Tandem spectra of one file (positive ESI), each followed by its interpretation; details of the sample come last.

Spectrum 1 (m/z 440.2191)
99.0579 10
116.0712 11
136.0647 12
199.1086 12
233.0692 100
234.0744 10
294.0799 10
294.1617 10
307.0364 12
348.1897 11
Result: Fragments with one fitting formula: 116.0712 C5H10NO2+. tR 155 s.

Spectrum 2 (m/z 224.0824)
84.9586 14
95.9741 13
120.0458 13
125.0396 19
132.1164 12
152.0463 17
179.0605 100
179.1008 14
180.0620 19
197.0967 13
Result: Tentatively phenazine-1-carboxamide, NC(=O)c1cccc2nc3ccccc3nc12 or a related isomer (C13H9N3O, [M+H]+). Much of the strong signal is not assigned to this ion. tR 260 s.

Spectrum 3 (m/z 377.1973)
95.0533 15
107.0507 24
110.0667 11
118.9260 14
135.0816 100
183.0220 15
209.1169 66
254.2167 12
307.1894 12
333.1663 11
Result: Ion formula C21H29O6+; adduct and structure open. tR 277 s.

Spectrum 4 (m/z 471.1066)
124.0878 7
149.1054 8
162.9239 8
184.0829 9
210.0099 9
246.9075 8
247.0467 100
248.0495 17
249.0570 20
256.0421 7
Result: Tentatively phenazine-1-carboxylic acid, O=C(O)c1cccc2nc3ccccc3nc12 or a related isomer (C13H8N2O2, [2M+Na]+). Another ion of the same compound would help confirm this. Confidence 0.51. tR 288 s.

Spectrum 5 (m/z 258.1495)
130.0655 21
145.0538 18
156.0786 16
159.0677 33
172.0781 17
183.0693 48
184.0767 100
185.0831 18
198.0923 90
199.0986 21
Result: Fragments with one fitting formula: 130.0655 C9H8N+. tR 317 s.

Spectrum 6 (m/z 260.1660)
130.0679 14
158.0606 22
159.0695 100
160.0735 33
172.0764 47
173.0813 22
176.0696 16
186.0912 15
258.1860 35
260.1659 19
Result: Ion formula C16H22NO2+; adduct and structure open. A better scan would help confirm this. Much of the strong signal is not assigned to this ion. tR 345 s.

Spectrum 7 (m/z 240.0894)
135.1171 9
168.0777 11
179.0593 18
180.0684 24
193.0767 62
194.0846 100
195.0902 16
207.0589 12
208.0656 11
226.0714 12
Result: Losses from the precursor: CH2O2 to 194.0846, C2H4O2 to 180.0684. Fragments with one fitting formula: 135.1171 C10H15+. tR 354 s.

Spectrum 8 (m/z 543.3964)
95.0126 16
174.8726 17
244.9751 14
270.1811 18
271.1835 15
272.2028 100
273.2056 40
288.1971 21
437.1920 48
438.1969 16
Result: Best ion formula, uncertain: C36H51N2O2+. A better scan would help confirm this. Much of the strong signal is not assigned to this ion. tR 375 s.

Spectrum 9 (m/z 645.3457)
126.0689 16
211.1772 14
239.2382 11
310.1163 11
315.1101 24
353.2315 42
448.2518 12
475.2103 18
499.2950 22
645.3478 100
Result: Best ion formula, uncertain: C30H54NaO13+. A better scan would help confirm this. tR 382 s.

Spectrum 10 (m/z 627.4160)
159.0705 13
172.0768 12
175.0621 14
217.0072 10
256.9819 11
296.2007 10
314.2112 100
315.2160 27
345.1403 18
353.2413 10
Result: Best ion formula, uncertain: C40H55N2O4+. Confidence 0.54. tR 397 s.
Annotated peaks: 172.0768: C11H10NO+; 175.0621: C10H9NO2+•; 296.2007: C20H26NO+; 314.2112: C20H28NO2+; 353.2413: C19H33N2O4+

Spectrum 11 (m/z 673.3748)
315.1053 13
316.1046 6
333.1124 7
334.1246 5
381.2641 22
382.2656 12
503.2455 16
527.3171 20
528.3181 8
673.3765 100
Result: Best ion formula, uncertain: C32H58NaO13+. Confidence 0.57. tR 417 s.
Annotated peaks: 333.1124: C21H17O4+; 381.2641: C22H37O5+; 527.3171: C26H48NaO9+; 673.3765: C32H58NaO13+ (precursor)
Candidates for C32H58O13 [M+Na]+, with the chance of each: Rha-Rha-C10-C10, CCCCCCCC(CC(=O)O)OC(=O)CC(CCCCCCC)OC1OC(C)C(O)C(O)C1OC1OC(C)C(O)C(O)C1O (0.38); CCCCCCCC(CC(=O)O)OC(=O)CC(CCCCCCC)OC1OC(C)C(O)C(OC2OC(C)C(O)C(O)C2O)C1O (0.06); not listed (0.56)

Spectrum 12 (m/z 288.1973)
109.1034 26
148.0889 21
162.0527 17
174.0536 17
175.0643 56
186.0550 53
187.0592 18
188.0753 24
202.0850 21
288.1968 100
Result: Best ion formula, uncertain: C18H26NO2+. Much of the strong signal is not assigned to this ion. tR 436 s.

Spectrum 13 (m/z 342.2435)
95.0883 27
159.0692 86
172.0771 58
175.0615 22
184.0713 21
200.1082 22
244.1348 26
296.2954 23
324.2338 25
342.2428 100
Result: Ion formula C22H32NO2+; adduct and structure open. A better scan would help confirm this. tR 437 s.

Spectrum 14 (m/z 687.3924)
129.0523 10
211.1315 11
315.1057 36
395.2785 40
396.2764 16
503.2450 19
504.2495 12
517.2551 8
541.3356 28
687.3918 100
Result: Best ion formula, uncertain: C33H60NaO13+. Confidence 0.81. tR 439 s.
Annotated peaks: 129.0523: C4H10NaO3+; 687.3918: C33H60NaO13+ (precursor)
Candidates for C33H60O13 [M+Na]+, with the chance of each: CCCCCCCC(CC(=O)O)OC(=O)CC(CCCCCCC)OC1OC(C)C(O)C(OC2OC(C)C(O)C(O)C2CO)C1O (0.07); CCCCCCCC(CC(=O)OC)OC(=O)CC(CCCCCCC)OC1OC(C)C(O)C(O)C1OC1OC(C)C(O)C(O)C1O (in silico) (0.03); not listed (0.90)

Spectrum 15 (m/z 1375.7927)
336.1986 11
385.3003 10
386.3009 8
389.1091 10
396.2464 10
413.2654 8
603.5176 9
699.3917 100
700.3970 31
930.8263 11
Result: Ion formula C68H120NaO26+; adduct and structure open. Another ion of the same compound would help confirm this. Much of the strong signal is not assigned to this ion. tR 445 s.

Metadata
Organism: Pseudomonas aeruginosa
Acquired on: maXis
Treatment: no bicarbonate (control)
Strain: PAO1
Project: Bicarbonate and Pseudomonas 3D
Tags: 3D Microbial culture
